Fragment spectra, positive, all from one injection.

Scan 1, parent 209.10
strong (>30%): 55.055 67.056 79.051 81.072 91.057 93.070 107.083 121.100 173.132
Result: Likely inorganic or metal-containing ion. This scan alone may not settle the call. Confidence 0.78. tR 1100 s.

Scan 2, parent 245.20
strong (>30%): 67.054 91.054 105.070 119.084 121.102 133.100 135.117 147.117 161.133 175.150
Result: Likely inorganic or metal-containing ion. This scan alone may not settle the call. Confidence 0.78. The spectrum may be mixed. tR 1100 s.

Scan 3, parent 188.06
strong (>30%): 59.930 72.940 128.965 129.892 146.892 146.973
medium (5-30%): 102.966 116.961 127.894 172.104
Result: Likely inorganic or metal-containing ion. Confidence 0.80. tR 1100 s.

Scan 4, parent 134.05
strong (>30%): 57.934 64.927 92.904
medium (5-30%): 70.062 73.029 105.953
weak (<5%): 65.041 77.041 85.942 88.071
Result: Likely inorganic or metal-containing ion. This scan alone may not settle the call. Confidence 0.78. tR 1101 s.

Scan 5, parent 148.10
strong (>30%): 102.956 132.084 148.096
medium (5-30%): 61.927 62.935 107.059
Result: Likely inorganic or metal-containing ion. This scan alone may not settle the call. Confidence 0.78. tR 1101 s.

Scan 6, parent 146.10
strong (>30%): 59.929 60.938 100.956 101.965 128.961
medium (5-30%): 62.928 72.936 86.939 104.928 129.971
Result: Likely inorganic or metal-containing ion. Confidence 0.80. tR 1101 s.

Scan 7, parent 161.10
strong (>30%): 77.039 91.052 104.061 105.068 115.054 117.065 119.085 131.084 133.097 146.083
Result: Formula: undetermined. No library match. tR 1101 s.

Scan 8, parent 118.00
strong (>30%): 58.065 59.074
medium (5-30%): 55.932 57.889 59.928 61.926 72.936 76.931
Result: Likely inorganic or metal-containing ion. This scan alone may not settle the call. Confidence 0.78. tR 1102 s.

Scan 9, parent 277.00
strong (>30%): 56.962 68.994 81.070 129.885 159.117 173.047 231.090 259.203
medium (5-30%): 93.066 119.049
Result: Formula: undetermined. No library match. tR 1102 s.

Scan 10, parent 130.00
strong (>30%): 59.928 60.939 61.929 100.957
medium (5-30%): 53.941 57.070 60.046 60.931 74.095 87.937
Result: Likely inorganic or metal-containing ion. Confidence 0.80. tR 1102 s.

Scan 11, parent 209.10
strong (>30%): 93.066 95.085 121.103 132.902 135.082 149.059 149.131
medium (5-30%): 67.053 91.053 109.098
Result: Likely inorganic or metal-containing ion. This scan alone may not settle the call. Confidence 0.78. tR 1102 s.

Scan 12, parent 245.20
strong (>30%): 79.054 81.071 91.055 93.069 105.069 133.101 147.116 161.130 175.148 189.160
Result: Likely inorganic or metal-containing ion. This scan alone may not settle the call. Confidence 0.78. tR 1102 s.

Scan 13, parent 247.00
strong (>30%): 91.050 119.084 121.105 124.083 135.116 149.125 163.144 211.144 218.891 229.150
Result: Likely inorganic or metal-containing ion. This scan alone may not settle the call. Confidence 0.78. tR 1102 s.

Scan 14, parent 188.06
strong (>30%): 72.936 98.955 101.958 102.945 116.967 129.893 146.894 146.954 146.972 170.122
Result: Likely inorganic or metal-containing ion. This scan alone may not settle the call. Confidence 0.78. tR 1103 s.

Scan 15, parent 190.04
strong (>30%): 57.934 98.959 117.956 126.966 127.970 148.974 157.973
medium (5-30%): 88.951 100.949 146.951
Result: Likely inorganic or metal-containing ion. This scan alone may not settle the call. Confidence 0.78. tR 1103 s.

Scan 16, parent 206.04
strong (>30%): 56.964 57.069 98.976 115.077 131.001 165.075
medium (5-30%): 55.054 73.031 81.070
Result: Formula: undetermined. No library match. tR 1103 s.

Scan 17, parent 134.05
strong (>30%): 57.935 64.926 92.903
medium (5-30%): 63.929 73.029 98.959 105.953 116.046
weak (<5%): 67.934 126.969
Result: Likely inorganic or metal-containing ion. Confidence 0.80. tR 1103 s.

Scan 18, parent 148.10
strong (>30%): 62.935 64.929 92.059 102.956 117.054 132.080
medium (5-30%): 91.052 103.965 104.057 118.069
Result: Likely inorganic or metal-containing ion. This scan alone may not settle the call. Confidence 0.78. tR 1103 s.

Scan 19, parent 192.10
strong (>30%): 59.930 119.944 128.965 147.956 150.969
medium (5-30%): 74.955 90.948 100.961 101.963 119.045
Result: Likely inorganic or metal-containing ion. This scan alone may not settle the call. Confidence 0.78. tR 1103 s.

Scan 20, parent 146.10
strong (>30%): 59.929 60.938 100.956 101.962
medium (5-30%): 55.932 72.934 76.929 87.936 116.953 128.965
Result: Likely inorganic or metal-containing ion. Confidence 0.80. tR 1104 s.

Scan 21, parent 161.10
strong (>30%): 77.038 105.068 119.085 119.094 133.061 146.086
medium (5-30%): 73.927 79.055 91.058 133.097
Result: Formula: undetermined. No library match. tR 1104 s.

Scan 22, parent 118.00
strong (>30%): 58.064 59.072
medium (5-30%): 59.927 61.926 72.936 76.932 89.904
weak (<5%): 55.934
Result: Likely inorganic or metal-containing ion. This scan alone may not settle the call. Confidence 0.78. tR 1104 s.

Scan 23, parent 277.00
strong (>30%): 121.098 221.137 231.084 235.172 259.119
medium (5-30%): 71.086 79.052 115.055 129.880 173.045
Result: Formula: undetermined. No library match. tR 1104 s.

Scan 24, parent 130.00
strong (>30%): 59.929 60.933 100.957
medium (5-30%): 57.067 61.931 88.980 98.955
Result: Likely inorganic or metal-containing ion. Confidence 0.80. tR 1104 s.

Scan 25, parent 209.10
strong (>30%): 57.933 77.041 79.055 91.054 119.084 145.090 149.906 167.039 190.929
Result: Likely inorganic or metal-containing ion. This scan alone may not settle the call. Confidence 0.78. tR 1105 s.

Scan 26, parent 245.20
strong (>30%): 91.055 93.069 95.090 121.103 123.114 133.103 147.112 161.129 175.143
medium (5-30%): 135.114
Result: Likely inorganic or metal-containing ion. This scan alone may not settle the call. Confidence 0.78. tR 1105 s.

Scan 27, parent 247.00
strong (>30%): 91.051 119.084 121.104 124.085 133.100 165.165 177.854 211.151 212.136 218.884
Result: Likely inorganic or metal-containing ion. This scan alone may not settle the call. Confidence 0.78. tR 1105 s.

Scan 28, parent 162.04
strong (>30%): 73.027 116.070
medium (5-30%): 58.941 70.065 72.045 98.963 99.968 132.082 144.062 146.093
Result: Formula: undetermined. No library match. tR 1105 s.

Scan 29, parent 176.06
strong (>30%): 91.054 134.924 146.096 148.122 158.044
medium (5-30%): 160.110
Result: Likely inorganic or metal-containing ion. This scan alone may not settle the call. Confidence 0.78. tR 1105 s.

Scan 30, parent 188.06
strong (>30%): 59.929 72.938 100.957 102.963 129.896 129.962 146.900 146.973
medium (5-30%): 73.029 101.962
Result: Likely inorganic or metal-containing ion. This scan alone may not settle the call. Confidence 0.78. tR 1105 s.

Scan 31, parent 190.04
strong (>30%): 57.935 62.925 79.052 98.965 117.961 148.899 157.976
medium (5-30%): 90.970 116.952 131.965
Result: Likely inorganic or metal-containing ion. This scan alone may not settle the call. Confidence 0.78. tR 1105 s.

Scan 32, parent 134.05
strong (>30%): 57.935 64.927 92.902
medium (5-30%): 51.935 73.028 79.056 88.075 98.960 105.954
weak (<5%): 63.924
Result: Likely inorganic or metal-containing ion. Confidence 0.80. tR 1105 s.

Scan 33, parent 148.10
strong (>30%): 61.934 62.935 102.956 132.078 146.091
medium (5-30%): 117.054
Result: Likely inorganic or metal-containing ion. This scan alone may not settle the call. Confidence 0.78. tR 1106 s.

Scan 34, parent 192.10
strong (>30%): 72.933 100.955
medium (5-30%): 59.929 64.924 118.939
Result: Likely inorganic or metal-containing ion. This scan alone may not settle the call. Confidence 0.78. tR 1106 s.

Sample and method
Source: Mus musculus
MS platform: ABI Sciex 5600 TripleTOF
Preparation in this study: Serum extracted with 4 volumes cold methanol with deuterated internal standards, dried, redissolved in 10% acetonitrile; reversed-phase UPLC BEH C18, ABI Sciex 5600 TripleTOF.
Material: serum
Treatment: PCB126
Genotype: wild type
Run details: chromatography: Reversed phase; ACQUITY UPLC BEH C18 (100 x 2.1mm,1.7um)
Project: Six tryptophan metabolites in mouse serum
